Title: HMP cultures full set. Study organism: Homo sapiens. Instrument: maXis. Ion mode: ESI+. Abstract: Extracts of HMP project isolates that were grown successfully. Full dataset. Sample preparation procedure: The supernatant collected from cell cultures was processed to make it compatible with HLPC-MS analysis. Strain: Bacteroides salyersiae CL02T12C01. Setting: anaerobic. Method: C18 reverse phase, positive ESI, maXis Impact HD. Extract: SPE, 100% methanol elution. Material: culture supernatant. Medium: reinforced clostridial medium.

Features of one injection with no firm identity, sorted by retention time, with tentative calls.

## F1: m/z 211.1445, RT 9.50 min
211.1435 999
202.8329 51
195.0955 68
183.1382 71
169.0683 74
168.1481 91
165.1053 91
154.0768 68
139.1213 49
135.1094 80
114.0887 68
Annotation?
Ion formula probably C11H19N2O2+. This scan alone may not settle the call.

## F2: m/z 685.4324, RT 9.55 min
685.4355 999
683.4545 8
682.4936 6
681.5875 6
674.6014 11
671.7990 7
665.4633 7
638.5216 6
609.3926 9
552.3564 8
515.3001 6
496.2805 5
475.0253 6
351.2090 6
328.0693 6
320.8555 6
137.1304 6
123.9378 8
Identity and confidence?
Ion formula C42H63NaO4P+; adduct and structure open. This ion alone may not settle the call.

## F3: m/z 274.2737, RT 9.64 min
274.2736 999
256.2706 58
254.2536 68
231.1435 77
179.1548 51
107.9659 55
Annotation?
Ion formula probably C16H36NO2+.

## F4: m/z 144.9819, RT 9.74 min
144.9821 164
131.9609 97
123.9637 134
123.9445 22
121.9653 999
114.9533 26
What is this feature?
Likely inorganic or metal-containing ion.

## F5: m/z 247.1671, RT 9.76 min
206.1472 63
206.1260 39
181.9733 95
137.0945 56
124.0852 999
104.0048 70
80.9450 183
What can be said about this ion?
Ion formula probably C12H19N6+. This scan alone may not settle the call. Much of the strong signal is not assigned to this ion.

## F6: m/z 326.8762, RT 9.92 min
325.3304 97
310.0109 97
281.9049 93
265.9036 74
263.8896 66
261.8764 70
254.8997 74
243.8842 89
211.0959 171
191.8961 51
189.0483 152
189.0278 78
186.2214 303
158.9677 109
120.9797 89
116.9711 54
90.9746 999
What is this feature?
Probably not a sample metabolite as such: salt cluster ion, C2H6O6Cl2Na4K+. This scan alone may not settle the call.

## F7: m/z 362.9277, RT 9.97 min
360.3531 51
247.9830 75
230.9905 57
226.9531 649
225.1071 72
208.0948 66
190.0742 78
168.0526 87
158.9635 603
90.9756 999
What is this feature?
Likely inorganic or metal-containing ion.

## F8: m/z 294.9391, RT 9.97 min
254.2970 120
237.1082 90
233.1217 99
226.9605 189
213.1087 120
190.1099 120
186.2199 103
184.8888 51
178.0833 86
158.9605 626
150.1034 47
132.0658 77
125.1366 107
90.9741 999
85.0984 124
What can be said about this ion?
Ion formula probably C6H8NaO6S3+. This ion alone may not settle the call. Much of the strong signal is not assigned to this ion.

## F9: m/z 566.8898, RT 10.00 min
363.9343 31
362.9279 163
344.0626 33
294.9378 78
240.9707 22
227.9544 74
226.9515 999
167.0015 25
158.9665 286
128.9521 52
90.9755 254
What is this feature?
Likely inorganic or metal-containing ion.

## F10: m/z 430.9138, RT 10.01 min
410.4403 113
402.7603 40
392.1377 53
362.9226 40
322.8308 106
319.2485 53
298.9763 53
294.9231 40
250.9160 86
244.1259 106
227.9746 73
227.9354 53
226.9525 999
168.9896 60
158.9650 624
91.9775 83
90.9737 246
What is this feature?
Likely inorganic or metal-containing ion.

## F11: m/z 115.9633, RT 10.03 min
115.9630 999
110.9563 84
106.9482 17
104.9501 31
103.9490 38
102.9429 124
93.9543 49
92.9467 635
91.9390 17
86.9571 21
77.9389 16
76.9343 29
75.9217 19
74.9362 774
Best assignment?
Likely inorganic or metal-containing ion.

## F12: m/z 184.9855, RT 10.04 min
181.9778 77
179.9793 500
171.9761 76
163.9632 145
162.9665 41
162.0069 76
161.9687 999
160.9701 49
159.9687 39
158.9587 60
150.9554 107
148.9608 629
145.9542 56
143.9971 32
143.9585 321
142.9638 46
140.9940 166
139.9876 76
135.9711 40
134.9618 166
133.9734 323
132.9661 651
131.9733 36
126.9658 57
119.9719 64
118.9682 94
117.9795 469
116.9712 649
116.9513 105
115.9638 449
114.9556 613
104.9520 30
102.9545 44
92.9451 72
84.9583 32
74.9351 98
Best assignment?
Likely inorganic or metal-containing ion.

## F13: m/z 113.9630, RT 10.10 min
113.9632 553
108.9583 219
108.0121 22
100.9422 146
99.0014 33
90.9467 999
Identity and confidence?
Likely inorganic or metal-containing ion.

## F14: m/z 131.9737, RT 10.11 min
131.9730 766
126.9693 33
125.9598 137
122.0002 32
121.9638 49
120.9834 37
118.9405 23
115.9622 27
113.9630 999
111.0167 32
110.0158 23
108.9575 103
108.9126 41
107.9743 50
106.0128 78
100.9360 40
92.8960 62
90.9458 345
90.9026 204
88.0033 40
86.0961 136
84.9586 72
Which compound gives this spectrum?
Likely inorganic or metal-containing ion.

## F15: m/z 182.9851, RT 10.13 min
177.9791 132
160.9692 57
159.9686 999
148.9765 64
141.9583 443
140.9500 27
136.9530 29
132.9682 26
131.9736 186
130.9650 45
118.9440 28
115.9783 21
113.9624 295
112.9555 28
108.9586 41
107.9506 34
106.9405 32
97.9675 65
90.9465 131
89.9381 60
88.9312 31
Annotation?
Likely inorganic or metal-containing ion.

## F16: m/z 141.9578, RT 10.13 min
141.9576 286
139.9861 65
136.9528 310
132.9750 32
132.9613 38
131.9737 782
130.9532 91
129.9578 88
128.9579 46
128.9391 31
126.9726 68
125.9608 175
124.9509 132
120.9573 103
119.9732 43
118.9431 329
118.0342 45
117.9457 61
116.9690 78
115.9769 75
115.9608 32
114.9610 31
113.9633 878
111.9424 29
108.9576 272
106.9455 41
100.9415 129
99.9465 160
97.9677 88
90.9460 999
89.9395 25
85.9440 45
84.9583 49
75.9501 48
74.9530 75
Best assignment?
Likely inorganic or metal-containing ion.
